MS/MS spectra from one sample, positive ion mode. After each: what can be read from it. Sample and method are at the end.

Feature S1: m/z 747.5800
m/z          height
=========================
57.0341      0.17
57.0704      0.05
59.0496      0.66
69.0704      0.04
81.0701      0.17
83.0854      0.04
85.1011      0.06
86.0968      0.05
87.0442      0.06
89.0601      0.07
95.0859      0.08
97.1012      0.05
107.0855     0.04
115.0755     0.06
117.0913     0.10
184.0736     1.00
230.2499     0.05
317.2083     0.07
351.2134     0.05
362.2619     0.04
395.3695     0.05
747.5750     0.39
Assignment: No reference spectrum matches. No confident formula. Low-mass fragments fit 95.0859 C7H11+, 89.0601 C4H9O2+, 87.0442 C4H7O2+, 86.0968 C5H12N+, 85.1011 C6H13+, 81.0701 C6H9+, 59.0496 C3H7O+, 57.0341 C3H5O+. RT 7.4 min.

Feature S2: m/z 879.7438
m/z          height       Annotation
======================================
55.0548      0.22         C4H7+
57.0705      0.34         C4H9+
59.0497      0.12         C3H7O+
67.0547      0.60         C5H7+
69.0703      0.58         C5H9+
71.0860      0.25         C5H11+
79.0545      0.12         C6H7+
81.0701      0.95         C6H9+
83.0858      0.50         C6H11+
85.1014      0.11         C6H13+
93.0700      0.23         C7H9+
95.0856      1.00         C7H11+
97.1014      0.40         C7H13+
107.0857     0.26         C8H11+
109.1012     0.58         C8H13+
121.1017     0.43
123.1170     0.25         C9H15+
135.1171     0.30         C10H15+
149.1325     0.08         C11H17+
575.5054     0.11         C37H67O4+
597.4907     0.18         C39H65O4+
879.7442     0.41         C55H100NaO6+ precursor
Assignment: C55H100NaO6+; most likely C55H100O6 as [M+Na]+. No structure assigned. Class: Glycerolipids. RT 7.4 min.

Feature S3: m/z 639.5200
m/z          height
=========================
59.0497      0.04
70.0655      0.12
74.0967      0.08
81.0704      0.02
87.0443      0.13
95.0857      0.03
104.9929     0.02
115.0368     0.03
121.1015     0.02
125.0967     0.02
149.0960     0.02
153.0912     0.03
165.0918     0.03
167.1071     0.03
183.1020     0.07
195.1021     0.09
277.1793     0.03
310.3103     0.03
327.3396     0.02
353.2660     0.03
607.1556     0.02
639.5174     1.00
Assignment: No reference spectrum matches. No confident formula. Low-mass fragments fit 95.0857 C7H11+, 87.0443 C4H7O2+, 81.0704 C6H9+, 74.0967 C4H12N+, 70.0655 C4H8N+, 59.0497 C3H7O+. Possible markers: 70.0655 (proline immonium). RT 7.3 min.

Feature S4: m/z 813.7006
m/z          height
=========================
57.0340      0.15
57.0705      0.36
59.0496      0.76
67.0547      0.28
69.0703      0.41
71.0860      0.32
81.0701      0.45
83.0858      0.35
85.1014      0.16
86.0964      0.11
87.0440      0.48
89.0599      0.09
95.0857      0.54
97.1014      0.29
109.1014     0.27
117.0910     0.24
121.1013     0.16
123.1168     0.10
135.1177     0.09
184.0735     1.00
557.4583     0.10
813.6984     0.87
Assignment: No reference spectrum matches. No confident formula. Low-mass fragments fit 135.1177 C10H15+, 123.1168 C9H15+, 109.1014 C8H13+, 97.1014 C7H13+, 95.0857 C7H11+, 89.0599 C4H9O2+, 87.0440 C4H7O2+, 86.0964 C5H12N+, 85.1014 C6H13+, 83.0858 C6H11+, 81.0701 C6H9+, 71.0860 C5H11+, 69.0703 C5H9+, 67.0547 C5H7+, 59.0496 C3H7O+, 57.0705 C4H9+, 57.0340 C3H5O+. RT 7.4 min.

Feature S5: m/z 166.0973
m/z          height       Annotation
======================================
59.0609      0.03
83.0606      0.18         C4H7N2+
95.0856      0.06         C7H11+
97.0762      0.03
107.0604     0.06         C6H7N2+
109.0760     0.03
109.1016     0.05
120.0809     0.02
122.0714     0.45         C6H8N3+
123.0667     0.04
123.0749     0.03
123.0917     0.03
124.0871     1.00         C6H10N3+
125.0823     0.55
138.1028     0.03
148.0870     0.10         C8H10N3+
149.0823     0.04
166.0976     0.40         C8H12N3O+ precursor
Assignment: C8H12N3O+; most likely C8H11N3O as [M+H]+. No structure assigned. RT 7.4 min.
Chance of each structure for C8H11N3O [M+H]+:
5% N-[(2-methylpyrimidin-4-yl)methyl]acetamide, CC(=O)NCc1ccnc(C)n1
5% CC(=O)Cc1cnc(C)nc1N (in silico)
3% Cc1ncc(CCC=O)c(N)n1 (in silico)
87% none of these

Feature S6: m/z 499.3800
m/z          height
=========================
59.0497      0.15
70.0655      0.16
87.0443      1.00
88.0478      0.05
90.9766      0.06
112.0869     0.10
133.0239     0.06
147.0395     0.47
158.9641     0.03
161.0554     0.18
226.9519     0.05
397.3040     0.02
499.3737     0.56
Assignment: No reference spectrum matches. No confident formula. Low-mass fragments fit 87.0443 C4H7O2+, 70.0655 C4H8N+, 59.0497 C3H7O+. Possible markers: 70.0655 (proline immonium). RT 7.4 min.

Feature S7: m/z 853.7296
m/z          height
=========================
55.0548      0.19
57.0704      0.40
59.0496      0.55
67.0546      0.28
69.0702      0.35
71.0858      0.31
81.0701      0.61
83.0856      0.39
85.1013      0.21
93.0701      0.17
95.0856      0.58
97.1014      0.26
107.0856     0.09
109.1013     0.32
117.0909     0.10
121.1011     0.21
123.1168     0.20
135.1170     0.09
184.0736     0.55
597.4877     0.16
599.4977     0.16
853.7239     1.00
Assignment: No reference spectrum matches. No confident formula. Low-mass fragments fit 135.1170 C10H15+, 123.1168 C9H15+, 109.1013 C8H13+, 107.0856 C8H11+, 97.1014 C7H13+, 95.0856 C7H11+, 93.0701 C7H9+, 85.1013 C6H13+, 83.0856 C6H11+, 81.0701 C6H9+, 71.0858 C5H11+, 69.0702 C5H9+, 67.0546 C5H7+, 59.0496 C3H7O+, 57.0704 C4H9+, 55.0548 C4H7+. RT 7.4 min.

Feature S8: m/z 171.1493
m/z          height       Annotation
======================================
55.0548      0.10         C4H7+
59.0609      0.02
60.0449      0.02
72.0447      0.51         C3H6NO+
83.0858      0.15         C6H11+
89.0711      0.73         C3H9N2O+
125.0962     0.02
128.1435     0.02
130.0611     0.02
154.1344     0.02
171.1494     1.00         C9H19N2O+ precursor
Assignment: C9H19N2O+; most likely C9H18N2O as [M+H]+. No structure assigned. RT 7.2 min.
Chance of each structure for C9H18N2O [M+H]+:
28% 3-Cyclohexyl-1,1-dimethylurea, CN(C)C(=O)NC1CCCCC1
72% none of these

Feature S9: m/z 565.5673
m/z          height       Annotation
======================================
281.2948     0.33         C18H37N2+
282.2788     1.00         C18H36NO+
283.2823     0.05
299.3052     0.25         C18H39N2O+
309.3262     0.32         C20H41N2+
310.3097     0.94         C20H40NO+
311.3140     0.06
327.3369     0.23         C20H43N2O+
565.5648     0.09         C36H73N2O2+ precursor
Assignment: Likely N-[2-(hexadecanoylamino)ethyl]octadecanamide, CCCCCCCCCCCCCCCCCC(=O)NCCNC(=O)CCCCCCCCCCCCCCC or a close isomer (C36H72N2O2, [M+H]+). Class: Fatty Acyls. RT 7.4 min.
Chance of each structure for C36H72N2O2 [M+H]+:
73% N-[2-(hexadecanoylamino)ethyl]octadecanamide, CCCCCCCCCCCCCCCCCC(=O)NCCNC(=O)CCCCCCCCCCCCCCC
27% none of these

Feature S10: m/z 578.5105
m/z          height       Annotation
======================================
55.0548      0.01         C4H7+
59.0497      0.10         C3H7O+
64.9779      0.01
81.0699      0.01         C6H9+
83.9432      0.01
87.0443      0.22         C4H7O2+
95.0859      0.02         C7H11+
142.9389     0.02
162.0769     0.01         C6H12NO4+
164.9206     0.06
248.7595     0.01
264.2686     0.02         C18H34N+
267.7744     0.01
473.7169     0.01
578.5130     1.00         C34H69NNaO4+ precursor
Assignment: Tentatively the lipid Cer 34:0;O3 (C34H69NO4, [M+Na]+). Another ion of the same compound would help confirm this. RT 7.3 min.

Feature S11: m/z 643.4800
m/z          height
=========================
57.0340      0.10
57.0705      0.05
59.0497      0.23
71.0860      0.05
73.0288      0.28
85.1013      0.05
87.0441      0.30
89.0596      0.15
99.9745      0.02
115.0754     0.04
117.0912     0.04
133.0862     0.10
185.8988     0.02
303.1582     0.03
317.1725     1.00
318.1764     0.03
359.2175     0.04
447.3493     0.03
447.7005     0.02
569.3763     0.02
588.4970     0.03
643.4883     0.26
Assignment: Tentative composition C32H68NO11+. What was isolated is the M+1 isotope of that ion. RT 7.4 min.

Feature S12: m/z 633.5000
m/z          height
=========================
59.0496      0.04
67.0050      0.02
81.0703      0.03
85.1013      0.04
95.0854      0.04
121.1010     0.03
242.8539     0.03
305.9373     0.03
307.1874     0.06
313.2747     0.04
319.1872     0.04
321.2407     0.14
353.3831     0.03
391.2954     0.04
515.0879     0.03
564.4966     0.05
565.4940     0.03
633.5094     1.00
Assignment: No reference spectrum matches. No confident formula. Low-mass fragments fit 95.0854 C7H11+, 85.1013 C6H13+, 81.0703 C6H9+, 59.0496 C3H7O+. RT 7.3 min.

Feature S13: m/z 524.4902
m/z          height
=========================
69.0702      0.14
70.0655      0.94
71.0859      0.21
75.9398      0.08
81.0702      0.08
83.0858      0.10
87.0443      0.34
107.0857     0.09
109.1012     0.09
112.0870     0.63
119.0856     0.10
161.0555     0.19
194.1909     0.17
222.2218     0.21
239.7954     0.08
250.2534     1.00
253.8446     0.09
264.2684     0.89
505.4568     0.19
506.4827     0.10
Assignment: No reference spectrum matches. No confident formula. Low-mass fragments fit 119.0856 C9H11+, 109.1012 C8H13+, 107.0857 C8H11+, 87.0443 C4H7O2+, 83.0858 C6H11+, 81.0702 C6H9+, 71.0859 C5H11+, 70.0655 C4H8N+, 69.0702 C5H9+. Possible markers: 70.0655 (proline immonium). RT 7.4 min.

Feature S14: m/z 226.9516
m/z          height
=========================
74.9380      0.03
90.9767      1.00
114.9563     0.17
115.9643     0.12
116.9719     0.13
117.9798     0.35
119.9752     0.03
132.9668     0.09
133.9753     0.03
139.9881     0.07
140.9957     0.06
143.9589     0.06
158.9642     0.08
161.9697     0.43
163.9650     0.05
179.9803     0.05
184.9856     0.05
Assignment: Likely inorganic or metal-containing ion. RT 7.3 min.

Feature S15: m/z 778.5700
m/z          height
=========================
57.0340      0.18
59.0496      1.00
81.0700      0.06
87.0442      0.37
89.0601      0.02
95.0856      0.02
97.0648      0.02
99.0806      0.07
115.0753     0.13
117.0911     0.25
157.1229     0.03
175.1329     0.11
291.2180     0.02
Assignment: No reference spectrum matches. No confident formula. Low-mass fragments fit 87.0442 C4H7O2+, 81.0700 C6H9+, 59.0496 C3H7O+, 57.0340 C3H5O+. RT 7.3 min.

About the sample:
Organism: Homo sapiens
MS platform: Q Exactive
Study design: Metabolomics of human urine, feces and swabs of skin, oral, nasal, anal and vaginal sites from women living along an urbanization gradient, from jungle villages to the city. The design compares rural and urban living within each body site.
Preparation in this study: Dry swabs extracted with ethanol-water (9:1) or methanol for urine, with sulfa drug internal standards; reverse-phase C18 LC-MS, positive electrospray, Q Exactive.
Method: C18 positive ESI, Q Exactive
Clinical group: healthy
Extract: ethanol-water (9:1)
Material: feces
Title: Amerindians UrbanizationGradient
Keywords: feces, urine, skin, urban
